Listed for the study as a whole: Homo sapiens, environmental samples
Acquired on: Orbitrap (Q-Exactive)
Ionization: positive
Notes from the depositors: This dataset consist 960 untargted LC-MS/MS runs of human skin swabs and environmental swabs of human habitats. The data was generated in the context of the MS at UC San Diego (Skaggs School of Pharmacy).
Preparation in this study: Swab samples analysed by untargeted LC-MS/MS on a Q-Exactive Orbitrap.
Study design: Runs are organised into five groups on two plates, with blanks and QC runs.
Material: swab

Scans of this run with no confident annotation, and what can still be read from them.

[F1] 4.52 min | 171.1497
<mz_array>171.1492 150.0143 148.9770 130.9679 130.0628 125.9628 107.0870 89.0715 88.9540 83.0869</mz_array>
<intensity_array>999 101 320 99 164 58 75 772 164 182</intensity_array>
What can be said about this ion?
C9H19N2O+; most likely C9H18N2O as [M+H]+. No structure assigned.

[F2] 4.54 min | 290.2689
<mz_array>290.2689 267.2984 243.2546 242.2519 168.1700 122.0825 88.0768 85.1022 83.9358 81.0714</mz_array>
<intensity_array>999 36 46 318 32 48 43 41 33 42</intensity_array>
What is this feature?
Ion formula probably C16H36NO3+. A better scan would help confirm this.

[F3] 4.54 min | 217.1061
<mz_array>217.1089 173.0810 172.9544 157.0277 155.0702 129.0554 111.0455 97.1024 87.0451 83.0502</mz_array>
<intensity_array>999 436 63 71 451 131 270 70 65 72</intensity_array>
<ann>"C10H17O5+ precursor" "C8H13O4+" "" "" "C8H11O3+" "C6H9O3+" "C6H7O2+" "C7H13+" "C4H7O2+" "C5H7O+"</ann>
Identity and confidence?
[M+H]+ of C10H16O5; best candidate, uncertain: Lactone G (AA-DEG), O=C1CCCCC(=O)OCCOCCO1. A better scan would help confirm this. (p = 0.56).
Chance of each structure for C10H16O5 [M+H]+: Lactone G (AA-DEG), O=C1CCCCC(=O)OCCOCCO1 (56%); other (44%)

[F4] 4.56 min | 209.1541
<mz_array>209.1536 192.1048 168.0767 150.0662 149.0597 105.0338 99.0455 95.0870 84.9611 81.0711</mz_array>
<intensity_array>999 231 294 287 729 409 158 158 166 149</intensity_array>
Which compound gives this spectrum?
Ion formula probably C13H21O2+. A better scan would help confirm this.

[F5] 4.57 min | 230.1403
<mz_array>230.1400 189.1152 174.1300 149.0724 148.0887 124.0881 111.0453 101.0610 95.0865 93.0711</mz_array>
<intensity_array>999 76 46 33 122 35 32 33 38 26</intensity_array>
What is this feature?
Ion formula C12H16N5+; adduct and structure open. A better scan would help confirm this.

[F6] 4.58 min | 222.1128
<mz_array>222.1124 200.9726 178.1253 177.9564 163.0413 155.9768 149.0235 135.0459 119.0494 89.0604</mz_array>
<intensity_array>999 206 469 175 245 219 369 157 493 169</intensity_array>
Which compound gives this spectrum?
Ion formula probably C12H16NO3+.

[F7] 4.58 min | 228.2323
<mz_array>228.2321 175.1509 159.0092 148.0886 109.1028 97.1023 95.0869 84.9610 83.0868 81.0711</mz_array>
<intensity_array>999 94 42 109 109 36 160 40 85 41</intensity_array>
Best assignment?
Ion formula C14H30NO+; adduct and structure open. A better scan would help confirm this.

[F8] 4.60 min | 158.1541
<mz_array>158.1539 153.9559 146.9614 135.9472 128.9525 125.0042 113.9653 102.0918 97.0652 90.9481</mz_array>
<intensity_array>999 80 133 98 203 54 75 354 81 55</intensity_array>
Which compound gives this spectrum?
Ion formula probably C9H20NO+.

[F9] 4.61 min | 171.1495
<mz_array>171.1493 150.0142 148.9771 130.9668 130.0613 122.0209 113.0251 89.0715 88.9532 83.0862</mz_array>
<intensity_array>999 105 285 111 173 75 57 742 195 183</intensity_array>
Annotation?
C9H19N2O+; most likely C9H18N2O as [M+H]+. No structure assigned.

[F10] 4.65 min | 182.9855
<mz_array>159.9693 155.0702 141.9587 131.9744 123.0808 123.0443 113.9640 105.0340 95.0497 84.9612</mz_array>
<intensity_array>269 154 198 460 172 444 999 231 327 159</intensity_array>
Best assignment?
Likely iron adduct ion: FeC5H7N2O2+. (p = 0.78)

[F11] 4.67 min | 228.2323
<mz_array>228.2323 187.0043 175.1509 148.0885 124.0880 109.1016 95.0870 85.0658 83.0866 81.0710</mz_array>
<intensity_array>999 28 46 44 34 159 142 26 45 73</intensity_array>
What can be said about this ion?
Ion formula C14H30NO+; adduct and structure open.

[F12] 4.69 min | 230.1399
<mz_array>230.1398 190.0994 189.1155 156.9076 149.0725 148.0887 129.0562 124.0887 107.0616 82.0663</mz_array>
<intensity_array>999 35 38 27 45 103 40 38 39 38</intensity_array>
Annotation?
Ion formula C12H16N5+; adduct and structure open. A better scan would help confirm this.

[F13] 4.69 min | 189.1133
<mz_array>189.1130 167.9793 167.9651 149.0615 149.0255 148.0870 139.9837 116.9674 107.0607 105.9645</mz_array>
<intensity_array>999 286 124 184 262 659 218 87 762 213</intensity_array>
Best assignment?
Ion formula C10H13N4+; adduct and structure open. May be an in-source fragment.

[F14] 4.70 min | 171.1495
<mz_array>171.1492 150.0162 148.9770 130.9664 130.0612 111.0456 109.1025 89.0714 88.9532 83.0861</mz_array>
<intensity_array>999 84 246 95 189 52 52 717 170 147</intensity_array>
<ann>"C9H19N2O+ precursor" "" "" "" "" "" "C8H13+" "C3H9N2O+" "" "C6H11+"</ann>
What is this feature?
C9H19N2O+; most likely C9H18N2O as [M+H]+. No structure assigned. (p = 0.89).
Chance of each structure for C9H18N2O [M+H]+: 1-Cyclohexyl-3-ethylurea, CCNC(=O)NC1CCCCC1 (12%); other (88%)

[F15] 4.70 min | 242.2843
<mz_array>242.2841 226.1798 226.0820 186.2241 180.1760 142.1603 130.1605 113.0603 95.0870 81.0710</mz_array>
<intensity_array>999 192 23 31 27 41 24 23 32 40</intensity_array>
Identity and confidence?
Ion formula probably C16H36N+.
